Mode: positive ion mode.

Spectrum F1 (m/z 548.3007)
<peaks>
    119.0862:0.50 C9H11+
    133.0651:0.13 C9H9O+
    184.0733:0.07
    263.1283:0.18 C15H19O4+
    307.1179:0.06 C16H19O6+
    397.2012:0.19 C24H29O5+ loss of C9H13NO
    411.1797:0.10 C24H27O6+ loss of C9H15N
    531.2729:1.00 C33H39O6+ loss of NH3
    548.3012:0.18 precursor
</peaks>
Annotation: Ion C33H42NO6+, likely [M+NH4]+ of C33H38O6; structure open. Estimated probability 0.90. RT = 2.2 min

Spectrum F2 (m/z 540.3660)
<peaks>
    104.1073:0.03 C5H14NO+
    124.9998:0.02 C2H6O4P+
    184.0733:0.28 C5H15NO4P+
    492.3457:0.02 C25H51NO6P+ loss of CH4O2
    510.3553:0.16 C25H53NO7P+ loss of CH2O
    522.3553:0.05 C26H53NO7P+ loss of H2O
    540.3661:1.00 precursor
</peaks>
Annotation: A weak lead: LPC 18:0;O, C26H54NO8P, [M+H]+. Estimated probability 0.85. RT = 1.9 min

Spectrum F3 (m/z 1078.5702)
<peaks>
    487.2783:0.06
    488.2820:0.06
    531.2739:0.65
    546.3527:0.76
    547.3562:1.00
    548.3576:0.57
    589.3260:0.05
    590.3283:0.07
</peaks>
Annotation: Ion formula probably C66H80NO12+. This ion alone may not settle the call. Some main peaks are unassigned, so the spectrum may be mixed. RT = 2.2 min

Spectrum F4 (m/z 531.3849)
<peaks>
    119.0858:0.37 C9H11+
    133.0648:0.07 C9H9O+
    235.1481:0.02
    263.1277:0.03
    307.1176:0.03
    397.2018:0.05
    411.1811:0.04
    472.2893:0.03
    487.3615:0.29
    531.3870:1.00 precursor
</peaks>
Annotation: Ion C27H56NaO8+, likely [M+Na]+ of C27H56O8; structure open. This ion alone may not settle the call. Estimated probability 0.72. RT = 2.1 min

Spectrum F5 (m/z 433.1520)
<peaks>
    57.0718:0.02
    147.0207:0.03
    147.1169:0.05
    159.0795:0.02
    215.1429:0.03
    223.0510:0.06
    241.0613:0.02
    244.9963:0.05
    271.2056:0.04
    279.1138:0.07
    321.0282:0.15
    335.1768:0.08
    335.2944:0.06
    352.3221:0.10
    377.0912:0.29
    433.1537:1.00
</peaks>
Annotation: Precursor loses C4H8 to 377.0912, H3PO4 to 335.1768. Small ions: 147.1169 C11H15+. RT = 2.1 min

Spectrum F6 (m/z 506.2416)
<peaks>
    147.0203:0.08 C5H8O3P+
    321.0295:0.35 C11H15O7P2+ loss of C12H27N
    377.0921:1.00 C15H23O7P2+ loss of C8H19N
    433.1543:0.59 C19H31O7P2+ loss of C4H11N
    489.2168:0.95 C23H39O7P2+ loss of NH3
    506.2430:0.18 precursor
</peaks>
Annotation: Ion C23H42NO7P2+, likely [M+NH4]+ of C23H38O7P2; structure open. Estimated probability 0.81. RT = 2.1 min.
Chance of each structure for C23H38O7P2 [M+NH4]+: 0.18 CC(C)(C)c1cc(C(C)(C)C)c(OP2OCC3(CO2)COP(=O)(O)OC3)c(C(C)(C)C)c1 (in silico) | 0.82 something else

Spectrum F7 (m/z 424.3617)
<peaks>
    89.0605:0.12
    133.0858:0.21
    177.1125:0.07
    195.1229:0.12 C8H19O5+
    239.1493:1.00 C10H23O6+ loss of C12H27N
    363.3101:0.09 C20H43O5+ loss of C2H7NO
    380.3369:0.05
    407.3369:0.45 C22H47O6+ loss of NH3
    424.3639:0.69 precursor
</peaks>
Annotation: Likely Laureth-5, CCCCCCCCCCCCOCCOCCOCCOCCOCCO or a close isomer (C22H46O6, [M+NH4]+). Estimated probability 0.78. RT = 1.8 min.
Chance of each structure for C22H46O6 [M+NH4]+: 0.78 Laureth-5, CCCCCCCCCCCCOCCOCCOCCOCCOCCO | 0.04 CCCCCCCCCCC(C)OCCOCCOCCOCCOCCO | 0.18 something else

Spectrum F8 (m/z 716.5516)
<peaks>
    89.0602:0.01 C4H9O2+
    133.0854:0.05 C6H13O3+
    177.1116:0.02 C8H17O4+
    221.1384:0.01 C10H21O5+
    265.1657:0.01 C12H25O6+
    459.2801:0.01 C20H43O11+
    477.2242:0.01
    503.3067:0.15 C22H47O12+
    506.2899:0.01
    557.1642:0.03
    616.1757:0.11
    622.3393:0.08
    676.2352:0.01
    699.5209:0.02 C36H75O12+ loss of NH3
    716.5522:1.00 precursor
</peaks>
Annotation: Ion C36H78NO12+, likely [M+NH4]+ of C36H74O12; structure open. Likely class: Organooxygen compounds. Estimated probability 0.79. RT = 2.3 min.
Chance of each structure for C36H74O12 [M+NH4]+: 0.46 CCCCCCCCCCCCCCOCCOCCOCCOCCOCCOCCOCCOCCOCCOCCOCCO | 0.54 something else

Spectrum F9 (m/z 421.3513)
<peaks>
    133.0864:0.09
    151.0951:0.05
    177.1127:0.06
    195.1223:1.00 C8H19O5+
    239.1484:0.14 C10H23O6+ loss of C13H26
    377.3273:0.87 C21H45O5+ loss of C2H4O
    394.3511:0.30
    421.3473:0.06
</peaks>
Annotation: Ion C23H49O6+, likely [M+H]+ of C23H48O6; structure open. Estimated probability 0.89. RT = 2.1 min.
Chance of each structure for C23H48O6 [M+H]+: 0.50 2-[2-[2-[2-(2-tridecoxyethoxy)ethoxy]ethoxy]ethoxy]ethanol, CCCCCCCCCCCCCOCCOCCOCCOCCOCCO | 0.06 CC(C)CCCCCCCCCCOCCOCCOCCOCCOCCO | 0.44 something else

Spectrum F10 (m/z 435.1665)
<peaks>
    71.0483:0.04 C4H7O+
    117.0102:0.09
    129.0123:0.06
    147.0174:0.14
    159.0179:0.05
    165.0313:0.36 C5H10O4P+
    183.0410:0.38
    229.0029:0.98 C5H11O6P2+
    323.0304:0.07
    361.0992:0.10 C15H23O6P2+ loss of C4H10O
    375.2352:0.11
    379.1100:0.17 C15H25O7P2+ loss of C4H8
    435.1685:1.00 precursor
</peaks>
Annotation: Ion C19H33O7P2+, likely [M+H]+ of C19H32O7P2; structure open. Estimated probability 0.79. RT = 2.0 min.
Chance of each structure for C19H32O7P2 [M+H]+: 0.18 CC(C)(C)c1ccc(OP2OCC(CO)(COP(O)O)CO2)c(C(C)(C)C)c1 (in silico) | 0.82 something else

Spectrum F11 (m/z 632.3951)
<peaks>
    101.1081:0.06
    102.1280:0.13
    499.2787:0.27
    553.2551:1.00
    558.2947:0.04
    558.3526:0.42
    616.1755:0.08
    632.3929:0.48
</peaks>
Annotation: Small ions: 102.1280 C6H16N+, 101.1081 C5H13N2+. RT = 2.2 min

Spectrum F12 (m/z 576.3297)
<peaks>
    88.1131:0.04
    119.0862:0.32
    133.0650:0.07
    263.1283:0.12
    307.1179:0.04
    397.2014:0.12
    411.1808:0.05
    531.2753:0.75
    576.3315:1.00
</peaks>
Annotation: Precursor loses C2H7N to 531.2753. Small ions: 119.0862 C9H11+, 88.1131 C5H14N+. Ranked ion formulas (unconfirmed): C28H51NO9P+ (score 0.34, explains 94%). RT = 2.1 min

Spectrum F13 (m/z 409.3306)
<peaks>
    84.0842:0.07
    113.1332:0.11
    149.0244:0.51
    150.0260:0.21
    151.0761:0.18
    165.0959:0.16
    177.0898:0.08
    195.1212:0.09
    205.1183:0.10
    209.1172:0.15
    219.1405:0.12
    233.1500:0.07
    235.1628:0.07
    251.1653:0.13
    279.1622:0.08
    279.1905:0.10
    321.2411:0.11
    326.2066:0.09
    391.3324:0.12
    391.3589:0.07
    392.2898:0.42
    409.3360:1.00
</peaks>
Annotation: Small ions: 113.1332 C8H17+. RT = 2.1 min

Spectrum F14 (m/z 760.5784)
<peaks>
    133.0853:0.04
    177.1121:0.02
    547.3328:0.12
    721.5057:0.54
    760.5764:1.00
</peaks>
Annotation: Ion formula probably C38H82NO13+. The call may need more than this one scan. RT = 2.2 min

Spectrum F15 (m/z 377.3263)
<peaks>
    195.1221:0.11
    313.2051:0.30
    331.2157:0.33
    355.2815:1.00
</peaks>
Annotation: Ion formula probably C21H45O5+. A better scan would help confirm this. Some main peaks are unassigned, so the spectrum may be mixed. RT = 2.2 min

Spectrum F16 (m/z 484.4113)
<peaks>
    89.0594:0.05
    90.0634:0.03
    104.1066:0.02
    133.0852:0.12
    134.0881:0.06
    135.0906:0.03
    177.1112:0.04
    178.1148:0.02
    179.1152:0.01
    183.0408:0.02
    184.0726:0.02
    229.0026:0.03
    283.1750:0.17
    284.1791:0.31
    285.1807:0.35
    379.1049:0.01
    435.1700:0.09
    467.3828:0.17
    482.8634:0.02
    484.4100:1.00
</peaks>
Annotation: Precursor loses NH3 to 467.3828. Small ions: 89.0594 C4H9O2+. RT = 2.0 min

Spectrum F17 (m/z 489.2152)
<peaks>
    147.0201:0.15 C5H8O3P+
    165.0308:0.05 C5H10O4P+
    283.1752:0.22
    321.0291:0.39 C11H15O7P2+ loss of C12H24
    377.0919:1.00 C15H23O7P2+ loss of C8H16
    433.1538:0.47 C19H31O7P2+ loss of C4H8
    465.3777:0.09
    482.4048:0.37
    489.2160:0.55 precursor
</peaks>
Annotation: Ion formula probably C23H39O7P2+. This ion alone may not settle the call. Estimated probability 0.68. RT = 2.1 min

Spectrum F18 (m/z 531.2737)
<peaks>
    119.0858:0.58 C9H11+
    133.0640:0.11 C9H9O+
    235.1492:0.03 C18H19+
    263.1285:0.04 C15H19O4+
    307.1169:0.05 C16H19O6+
    342.3087:0.05
    397.1989:0.09 C24H29O5+ loss of C9H10O
    399.3069:0.09 C30H39+ loss of C3O6
    411.1801:0.06 C24H27O6+ loss of C9H12
    443.3340:0.57
    471.3069:0.03
    472.3048:0.13
    531.2740:1.00 precursor
</peaks>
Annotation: Ion formula probably C33H39O6+. This ion alone may not settle the call. Estimated probability 0.85. RT = 2.2 min

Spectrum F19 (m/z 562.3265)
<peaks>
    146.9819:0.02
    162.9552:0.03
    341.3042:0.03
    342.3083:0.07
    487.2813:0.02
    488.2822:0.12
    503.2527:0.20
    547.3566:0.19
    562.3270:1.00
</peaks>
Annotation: A weak lead: LPC 18:0, C26H54NO7P, [M+K]+. RT = 2.2 min

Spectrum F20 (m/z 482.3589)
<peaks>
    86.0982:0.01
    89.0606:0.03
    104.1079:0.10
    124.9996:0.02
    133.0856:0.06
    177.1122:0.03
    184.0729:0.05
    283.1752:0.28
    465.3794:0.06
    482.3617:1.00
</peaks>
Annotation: Ion formula probably C24H53NO6P+. RT = 2.0 min

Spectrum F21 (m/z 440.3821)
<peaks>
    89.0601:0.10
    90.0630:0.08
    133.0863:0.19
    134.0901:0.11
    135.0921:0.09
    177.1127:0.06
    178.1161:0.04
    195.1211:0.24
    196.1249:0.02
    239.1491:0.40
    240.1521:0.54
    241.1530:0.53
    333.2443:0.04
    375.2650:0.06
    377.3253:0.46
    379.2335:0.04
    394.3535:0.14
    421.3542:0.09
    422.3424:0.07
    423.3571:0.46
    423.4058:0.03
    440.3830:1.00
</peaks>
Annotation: Precursor loses NH3 to 423.3571. Small ions: 89.0601 C4H9O2+. RT = 2.1 min

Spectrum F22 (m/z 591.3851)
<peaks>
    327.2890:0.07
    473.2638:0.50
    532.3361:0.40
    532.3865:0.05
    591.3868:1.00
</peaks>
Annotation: Ion formula probably C29H60KO9+. This ion alone may not settle the call. RT = 2.0 min

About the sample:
Sample origin: Mus musculus
Study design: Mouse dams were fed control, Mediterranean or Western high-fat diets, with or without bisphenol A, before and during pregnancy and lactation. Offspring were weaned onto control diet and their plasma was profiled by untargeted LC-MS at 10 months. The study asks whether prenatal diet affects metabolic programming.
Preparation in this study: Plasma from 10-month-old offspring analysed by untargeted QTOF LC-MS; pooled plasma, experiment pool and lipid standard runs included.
This injection: material: plasma; time: 10 months; treatment: maternal Mediterranean diet plus BPA
Dataset: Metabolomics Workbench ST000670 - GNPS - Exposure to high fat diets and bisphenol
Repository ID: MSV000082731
